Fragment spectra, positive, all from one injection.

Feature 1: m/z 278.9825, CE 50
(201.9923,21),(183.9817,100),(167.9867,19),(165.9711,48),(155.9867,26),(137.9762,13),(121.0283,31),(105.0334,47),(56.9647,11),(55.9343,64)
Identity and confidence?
Reads as inorganic or metal-containing ion. This scan alone may not settle the call.

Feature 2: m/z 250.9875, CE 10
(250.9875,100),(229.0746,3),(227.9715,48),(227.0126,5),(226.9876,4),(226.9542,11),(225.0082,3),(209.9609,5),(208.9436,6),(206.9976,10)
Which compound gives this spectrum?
Reads as inorganic or metal-containing ion.

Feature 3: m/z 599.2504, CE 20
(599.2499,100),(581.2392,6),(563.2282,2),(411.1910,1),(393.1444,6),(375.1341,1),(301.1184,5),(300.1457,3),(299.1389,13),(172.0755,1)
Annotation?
Best ion formula, uncertain: C33H35N4O7+.
Structure candidates for C33H34N4O7 [M+H]+, most likely first: C=CC1=C(C)C(=Cc2[nH]c(C=C3NC(=O)C(CC(O)C(=O)O)=C3C)c(C)c2C=C)N=C1C=C1NC(=O)C(CCC(=O)O)=C1C (in silico): 0.08; C=CC1=C(C)C(=Cc2[nH]c(C=C3NC(=O)C(C(O)CC(=O)O)=C3C)c(C)c2C=C)N=C1C=C1NC(=O)C(CCC(=O)O)=C1C (in silico): 0.06; C=CC1=C(C)C(=Cc2[nH]c(C=C3NC(=O)C(CCC(=O)O)=C3CO)c(C)c2C=C)N=C1C=C1NC(=O)C(CCC(=O)O)=C1C (in silico): 0.03; something else: 0.83
Annotated peaks: 172.0755 C11H10NO+; 299.1389 C17H19N2O3+; 301.1184 C16H17N2O4+; 375.1341 C22H19N2O4+; 393.1444 C22H21N2O5+; 411.1910 C23H27N2O5+; 563.2282 C33H31N4O5+ loss of 2 H2O; 581.2392 C33H33N4O6+ loss of H2O; 599.2499 C33H35N4O7+ (precursor)

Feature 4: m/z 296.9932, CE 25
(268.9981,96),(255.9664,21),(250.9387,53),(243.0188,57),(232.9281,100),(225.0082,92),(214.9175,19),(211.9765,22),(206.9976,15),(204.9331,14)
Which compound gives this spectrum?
Reads as inorganic or metal-containing ion.

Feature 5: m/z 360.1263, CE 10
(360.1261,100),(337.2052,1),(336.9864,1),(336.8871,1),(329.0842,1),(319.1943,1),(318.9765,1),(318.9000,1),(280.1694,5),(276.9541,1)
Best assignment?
Composition C19H22NO4S+; not identified further. This scan alone may not settle the call.

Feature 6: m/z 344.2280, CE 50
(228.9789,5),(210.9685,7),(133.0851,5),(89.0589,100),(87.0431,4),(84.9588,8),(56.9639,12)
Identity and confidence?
Likely heptaethylene glycol, OCCOCCOCCOCCOCCOCCOCCO (C14H30O8, [M+NH4]+).
Structure candidates for C14H30O8 [M+NH4]+, most likely first: heptaethylene glycol, OCCOCCOCCOCCOCCOCCOCCO: 0.78; something else: 0.22
Annotated peaks: 87.0431 C4H7O2+; 89.0589 C4H9O2+ (piece *CCOCCO); 133.0851 C6H13O3+ (piece *CCOCCOCCO)

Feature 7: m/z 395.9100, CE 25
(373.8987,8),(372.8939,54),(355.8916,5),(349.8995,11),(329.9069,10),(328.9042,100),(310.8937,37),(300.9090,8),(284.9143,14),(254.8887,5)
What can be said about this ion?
Reads as inorganic or metal-containing ion.

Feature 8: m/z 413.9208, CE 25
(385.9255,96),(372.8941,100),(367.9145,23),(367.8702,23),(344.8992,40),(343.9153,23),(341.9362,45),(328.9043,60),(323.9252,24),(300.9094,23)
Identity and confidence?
Reads as inorganic or metal-containing ion.

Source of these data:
Source given for the study: Homo sapiens
Title: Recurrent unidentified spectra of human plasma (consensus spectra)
